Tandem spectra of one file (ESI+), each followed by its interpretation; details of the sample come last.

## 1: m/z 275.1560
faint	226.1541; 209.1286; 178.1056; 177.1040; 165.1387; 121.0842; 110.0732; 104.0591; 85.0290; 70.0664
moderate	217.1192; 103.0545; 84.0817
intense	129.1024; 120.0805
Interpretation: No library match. No confident formula. Fragments with one fitting formula: 120.0805 C8H10N+, 103.0545 C8H7+, 84.0817 C5H10N+. tR 0.9 min.

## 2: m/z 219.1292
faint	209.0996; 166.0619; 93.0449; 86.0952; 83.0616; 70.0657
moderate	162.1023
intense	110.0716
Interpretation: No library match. No confident formula. Fragments with one fitting formula: 70.0657 C4H8N+. tR 1.0 min.

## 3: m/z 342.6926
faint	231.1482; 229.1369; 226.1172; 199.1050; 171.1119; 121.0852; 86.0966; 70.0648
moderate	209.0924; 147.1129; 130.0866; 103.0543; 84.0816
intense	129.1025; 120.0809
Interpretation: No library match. No confident formula. Fragments with one fitting formula: 130.0866 C6H12NO2+, 129.1025 C6H13N2O+, 120.0809 C8H10N+, 103.0543 C8H7+, 86.0966 C5H12N+, 84.0816 C5H10N+, 70.0648 C4H8N+. tR 1.4 min.

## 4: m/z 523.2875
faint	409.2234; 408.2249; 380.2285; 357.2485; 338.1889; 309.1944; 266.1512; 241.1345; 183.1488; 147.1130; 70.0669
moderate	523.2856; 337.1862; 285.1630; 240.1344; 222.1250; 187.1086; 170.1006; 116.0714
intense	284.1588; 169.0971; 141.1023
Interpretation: [M+H]+ of C24H38N6O7; probably CC(N)C(=O)N1CCCC1C(=O)NC(C)C(=O)N1CCCC1C(=O)NC(C)C(=O)N1CCCC1C(=O)O or a near isomer. Likely class: Polypeptides. Estimated probability 0.77. tR 1.5 min.
Possible structures for C24H38N6O7 [M+H]+ (probability): CC(N)C(=O)N1CCCC1C(=O)NC(C)C(=O)N1CCCC1C(=O)NC(C)C(=O)N1CCCC1C(=O)O (0.77); other (0.23)
Peaks: 116.0714 C5H10NO2+; 141.1023 C7H13N2O+; 147.1130 C6H15N2O2+; 169.0971 C8H13N2O2+; 183.1488 C10H19N2O+; 187.1086 C8H15N2O3+; 222.1250 C11H16N3O2+; 240.1344 C11H18N3O3+; 241.1345 C15H17N2O+; 266.1512 C13H20N3O3+; 337.1862 C16H25N4O4+; 357.2485 C17H33N4O4+; 380.2285 C18H30N5O4+; 408.2249 C19H30N5O5+; 523.2856 precursor

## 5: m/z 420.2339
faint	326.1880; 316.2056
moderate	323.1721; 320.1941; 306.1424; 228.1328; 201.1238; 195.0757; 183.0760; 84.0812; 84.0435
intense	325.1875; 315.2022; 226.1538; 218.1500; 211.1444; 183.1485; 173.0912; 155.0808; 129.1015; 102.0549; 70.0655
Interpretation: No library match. No confident formula. Fragments with one fitting formula: 102.0549 C4H8NO2+, 84.0812 C5H10N+, 70.0655 C4H8N+. tR 2.8 min.

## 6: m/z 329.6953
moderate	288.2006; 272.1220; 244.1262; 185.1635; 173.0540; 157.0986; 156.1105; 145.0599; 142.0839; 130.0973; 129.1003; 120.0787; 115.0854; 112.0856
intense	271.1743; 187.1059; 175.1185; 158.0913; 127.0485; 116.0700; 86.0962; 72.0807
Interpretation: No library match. No confident formula. Fragments with one fitting formula: 116.0700 C5H10NO2+, 86.0962 C5H12N+, 72.0807 C4H10N+. tR 2.9 min.

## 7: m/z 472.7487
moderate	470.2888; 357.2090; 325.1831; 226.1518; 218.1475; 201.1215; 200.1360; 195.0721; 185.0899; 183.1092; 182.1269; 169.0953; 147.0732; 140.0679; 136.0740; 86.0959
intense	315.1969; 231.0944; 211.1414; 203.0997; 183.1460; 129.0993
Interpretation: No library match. No confident formula. Fragments with one fitting formula: 86.0959 C5H12N+. tR 3.0 min.

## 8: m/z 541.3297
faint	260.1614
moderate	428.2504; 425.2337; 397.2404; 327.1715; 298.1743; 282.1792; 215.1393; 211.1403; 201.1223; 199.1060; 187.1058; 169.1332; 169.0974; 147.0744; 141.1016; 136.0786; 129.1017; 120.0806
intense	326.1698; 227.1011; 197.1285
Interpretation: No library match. No confident formula. Fragments with one fitting formula: 120.0806 C8H10N+. tR 3.5 min.

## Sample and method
Source given for the study: food metagenome
Acquired on: maXis
This injection: method: C18 reversed-phase UHPLC, maXis Impact, positive mode; extract: ethanol; material: beef
Dataset: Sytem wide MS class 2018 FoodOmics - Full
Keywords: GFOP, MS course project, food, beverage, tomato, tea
